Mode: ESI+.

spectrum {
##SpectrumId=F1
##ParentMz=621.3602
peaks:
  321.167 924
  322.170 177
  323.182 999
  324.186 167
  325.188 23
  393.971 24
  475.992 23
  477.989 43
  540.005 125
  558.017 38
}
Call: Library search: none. Tentative formulas, best first: C27H58O13P+ 0.15. Retention 189 s.

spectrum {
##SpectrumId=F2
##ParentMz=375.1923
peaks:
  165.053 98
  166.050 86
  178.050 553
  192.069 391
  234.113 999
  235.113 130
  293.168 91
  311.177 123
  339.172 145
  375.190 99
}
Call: Ion C20H27N2O5+, likely [M+H]+ of C20H26N2O5; structure open. Retention 215 s.
Assigned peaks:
  375.190 C20H27N2O5+ precursor
  339.172 C20H23N2O3+ (loss of 2 H2O)
  311.177 C19H23N2O2+ (loss of CH2O2 + H2O)
  293.168 C19H21N2O+ (loss of CH6O4)
  235.113 C17H15O+
  234.113 C13H16NO3+
  192.069 C13H8N2+•
  178.050 C9H8NO3+
  166.050 C8H8NO3+

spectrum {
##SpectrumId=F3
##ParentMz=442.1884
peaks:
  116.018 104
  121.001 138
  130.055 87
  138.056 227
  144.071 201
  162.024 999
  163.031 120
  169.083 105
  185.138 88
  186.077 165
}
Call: Ion formula probably C21H32NO7S+. Retention 217 s.
Assigned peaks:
  186.077 C8H12NO4+
  162.024 C5H8NO3S+
  138.056 C7H8NO2+
  116.018 C4H6NOS+

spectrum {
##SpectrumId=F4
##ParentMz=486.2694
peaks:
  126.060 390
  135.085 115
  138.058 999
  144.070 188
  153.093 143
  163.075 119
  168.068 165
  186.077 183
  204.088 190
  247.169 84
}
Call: Composition C24H40NO9+; not identified further. Much of the strong signal is not assigned to this ion. Retention 256 s.

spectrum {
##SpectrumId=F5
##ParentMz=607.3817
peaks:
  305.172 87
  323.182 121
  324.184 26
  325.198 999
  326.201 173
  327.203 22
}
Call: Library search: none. Tentative formulas, best first: C32H56NaO9+ 0.10. Retention 258 s.

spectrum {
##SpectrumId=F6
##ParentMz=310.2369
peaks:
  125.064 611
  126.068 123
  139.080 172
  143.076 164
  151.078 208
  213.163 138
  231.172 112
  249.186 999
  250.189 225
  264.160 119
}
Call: Ion formula probably C18H32NO3+. Much of the strong signal is not assigned to this ion. Retention 268 s.

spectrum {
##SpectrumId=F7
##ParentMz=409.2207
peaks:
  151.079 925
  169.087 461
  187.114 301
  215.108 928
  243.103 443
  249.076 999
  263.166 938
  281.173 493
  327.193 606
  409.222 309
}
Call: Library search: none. No formula scored well. Neutral losses: C6H10O4 to 263.166. Retention 285 s.

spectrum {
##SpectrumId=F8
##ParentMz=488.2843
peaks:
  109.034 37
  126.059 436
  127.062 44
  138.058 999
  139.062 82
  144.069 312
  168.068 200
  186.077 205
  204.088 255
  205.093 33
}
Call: Ion formula probably C24H42NO9+. A better scan would help confirm this. Much of the strong signal is not assigned to this ion. Retention 293 s.

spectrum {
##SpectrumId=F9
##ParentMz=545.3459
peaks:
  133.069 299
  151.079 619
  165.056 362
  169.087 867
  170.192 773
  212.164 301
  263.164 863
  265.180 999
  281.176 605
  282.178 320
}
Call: Ion formula probably C32H49O7+. Another ion of the same compound would help confirm this. Retention 343 s.

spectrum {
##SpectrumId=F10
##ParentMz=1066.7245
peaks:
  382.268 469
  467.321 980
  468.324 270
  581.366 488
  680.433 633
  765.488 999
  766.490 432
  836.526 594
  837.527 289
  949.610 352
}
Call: Ion C52H96N11O12+, likely [M+H]+ of C52H95N11O12; structure open. Retention 409 s.
Ranked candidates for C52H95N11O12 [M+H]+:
  Trichogin A IV, CCCCCCCC(=O)NC(C)(C)C(=O)NCC(=O)NC(CC(C)C)C(=O)NC(C)(C)C(=O)NCC(=O)NCC(=O)NC(CC(C)C)C(=O)NC(C)(C)C(=O)NCC(=O)NC(C(=O)NC(CO)CC(C)C)C(C)CC, p=0.38
  Hypocrin NPDG I, CCCCCCCC(=O)NC(C)(C)C(=O)NCC(=O)NC(CC(C)C)C(=O)NC(C)(C)C(=O)NCC(=O)NCC(=O)NC(CC(C)C)C(=O)NC(C)(C)C(=O)NCC(=O)NC(CC(C)C)C(=O)NC(CO)CC(C)C, p=0.21
  other, p=0.41
Assigned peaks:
  949.610 C46H81N10O11+

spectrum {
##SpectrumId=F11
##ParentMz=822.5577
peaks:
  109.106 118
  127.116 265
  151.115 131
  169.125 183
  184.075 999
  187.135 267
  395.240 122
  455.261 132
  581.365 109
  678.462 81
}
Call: Ion formula probably C46H81NO9P+. Retention 444 s.
Assigned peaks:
  581.365 C32H54O7P+
  455.261 C24H40O6P+
  395.240 C29H31O+
  187.135 C10H19O3+

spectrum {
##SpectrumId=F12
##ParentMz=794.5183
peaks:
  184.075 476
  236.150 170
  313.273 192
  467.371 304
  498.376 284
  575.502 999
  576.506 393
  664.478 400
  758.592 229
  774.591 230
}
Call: Ion formula probably C40H77NO12P+. Retention 516 s.
Assigned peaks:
  498.376 C28H53NO4P+
  467.371 C28H52O3P+
  313.273 C19H37O3+
  236.150 C10H22NO5+
  184.075 C5H15NO4P+

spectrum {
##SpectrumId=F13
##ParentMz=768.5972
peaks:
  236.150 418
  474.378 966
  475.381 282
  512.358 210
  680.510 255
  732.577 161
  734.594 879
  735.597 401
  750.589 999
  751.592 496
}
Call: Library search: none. No formula scored well. Neutral losses: H2O to 750.589, 2 H2O to 732.577. Retention 523 s.

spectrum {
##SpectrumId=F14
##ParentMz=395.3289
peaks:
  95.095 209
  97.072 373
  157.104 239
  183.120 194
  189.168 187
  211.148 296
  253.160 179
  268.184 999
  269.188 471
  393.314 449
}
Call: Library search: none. No formula scored well. Retention 546 s.

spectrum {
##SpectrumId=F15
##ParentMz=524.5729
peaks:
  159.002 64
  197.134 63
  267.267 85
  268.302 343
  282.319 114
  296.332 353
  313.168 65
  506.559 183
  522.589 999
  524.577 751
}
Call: Ion C35H74NO+, likely [M+H]+ of C35H73NO; structure open. Retention 721 s.

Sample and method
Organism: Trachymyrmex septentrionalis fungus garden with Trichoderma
Mass spectrometer: impact
Extract: dichloromethane-methanol 2:1
Material: fungus garden
Dataset: Trachymyrmex septentrionalis fungus garden colonized with Trichoderma sp JKS1879 JKS1921 and JKS1884
Accession: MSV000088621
